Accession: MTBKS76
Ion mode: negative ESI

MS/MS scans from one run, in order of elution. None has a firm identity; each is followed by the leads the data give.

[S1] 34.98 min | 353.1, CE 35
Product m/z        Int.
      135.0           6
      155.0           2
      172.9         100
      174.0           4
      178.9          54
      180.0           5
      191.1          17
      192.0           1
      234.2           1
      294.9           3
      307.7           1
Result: Tentative composition C16H17O9-. This spectrum alone may not be enough to confirm it.

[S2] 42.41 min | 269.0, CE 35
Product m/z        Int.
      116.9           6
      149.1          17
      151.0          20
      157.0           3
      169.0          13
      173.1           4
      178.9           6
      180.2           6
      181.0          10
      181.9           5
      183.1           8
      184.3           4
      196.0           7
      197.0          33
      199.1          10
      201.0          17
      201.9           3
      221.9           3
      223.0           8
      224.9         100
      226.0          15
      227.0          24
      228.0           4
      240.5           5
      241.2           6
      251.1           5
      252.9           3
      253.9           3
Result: Tentative composition C15H9O5-. This spectrum alone may not be enough to confirm it.

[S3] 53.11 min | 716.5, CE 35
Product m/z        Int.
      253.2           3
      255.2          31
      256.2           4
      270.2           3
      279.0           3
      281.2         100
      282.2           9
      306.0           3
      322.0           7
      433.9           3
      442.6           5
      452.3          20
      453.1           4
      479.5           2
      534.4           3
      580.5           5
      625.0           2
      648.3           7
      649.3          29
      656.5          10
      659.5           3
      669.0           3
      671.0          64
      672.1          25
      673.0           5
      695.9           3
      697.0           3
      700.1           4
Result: Tentative composition C39H75NO8P-. This spectrum alone may not be enough to confirm it. (p = 0.82)

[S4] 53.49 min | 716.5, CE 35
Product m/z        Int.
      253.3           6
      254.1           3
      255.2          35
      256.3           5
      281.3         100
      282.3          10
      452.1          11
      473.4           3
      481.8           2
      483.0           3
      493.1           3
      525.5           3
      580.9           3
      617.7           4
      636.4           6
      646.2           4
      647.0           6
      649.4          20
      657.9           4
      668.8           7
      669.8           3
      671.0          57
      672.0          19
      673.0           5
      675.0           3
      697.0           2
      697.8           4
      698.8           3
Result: Tentative composition C39H75NO8P-. This spectrum alone may not be enough to confirm it.

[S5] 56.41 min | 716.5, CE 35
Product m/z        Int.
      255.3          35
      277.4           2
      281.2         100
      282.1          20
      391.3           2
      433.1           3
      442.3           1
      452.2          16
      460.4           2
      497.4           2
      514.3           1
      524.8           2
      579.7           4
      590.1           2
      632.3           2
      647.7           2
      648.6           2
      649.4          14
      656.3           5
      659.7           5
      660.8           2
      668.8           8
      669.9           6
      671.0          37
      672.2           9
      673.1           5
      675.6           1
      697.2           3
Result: Tentative composition C39H75NO8P-. This spectrum alone may not be enough to confirm it.

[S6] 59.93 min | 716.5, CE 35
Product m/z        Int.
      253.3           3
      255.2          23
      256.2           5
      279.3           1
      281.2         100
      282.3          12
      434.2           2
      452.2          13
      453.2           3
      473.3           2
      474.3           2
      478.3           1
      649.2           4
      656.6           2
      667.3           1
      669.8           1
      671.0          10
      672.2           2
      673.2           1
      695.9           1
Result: Tentative composition C39H75NO8P-. This spectrum alone may not be enough to confirm it. (p = 0.59)

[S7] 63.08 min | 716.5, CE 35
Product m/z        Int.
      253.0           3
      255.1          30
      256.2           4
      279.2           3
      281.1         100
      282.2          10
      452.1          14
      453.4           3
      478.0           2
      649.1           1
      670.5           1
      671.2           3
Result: Tentative composition C39H75NO8P-. This spectrum alone may not be enough to confirm it. (p = 0.82)

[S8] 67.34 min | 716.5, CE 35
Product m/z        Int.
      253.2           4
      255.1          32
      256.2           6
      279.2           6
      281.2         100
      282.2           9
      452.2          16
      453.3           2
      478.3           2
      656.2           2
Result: Tentative composition C39H75NO8P-. This spectrum alone may not be enough to confirm it.

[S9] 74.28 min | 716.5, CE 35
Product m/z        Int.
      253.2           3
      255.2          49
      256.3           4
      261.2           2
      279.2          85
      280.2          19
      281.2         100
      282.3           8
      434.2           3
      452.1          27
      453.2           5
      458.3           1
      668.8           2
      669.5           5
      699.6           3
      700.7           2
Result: Tentative composition C39H75NO8P-. This spectrum alone may not be enough to confirm it. (p = 0.59)

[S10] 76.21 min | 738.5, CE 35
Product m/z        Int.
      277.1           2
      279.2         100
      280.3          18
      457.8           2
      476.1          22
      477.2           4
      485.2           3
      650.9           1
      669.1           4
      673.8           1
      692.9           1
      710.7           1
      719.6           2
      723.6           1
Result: Tentative composition C41H73NO8P-. This spectrum alone may not be enough to confirm it.

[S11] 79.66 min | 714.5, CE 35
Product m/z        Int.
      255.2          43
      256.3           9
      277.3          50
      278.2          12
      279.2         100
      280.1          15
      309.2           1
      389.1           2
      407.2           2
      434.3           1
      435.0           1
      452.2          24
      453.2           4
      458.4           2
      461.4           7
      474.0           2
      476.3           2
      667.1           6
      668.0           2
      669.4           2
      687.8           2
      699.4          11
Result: Tentative composition C39H73NO8P-. This spectrum alone may not be enough to confirm it. (p = 0.60)
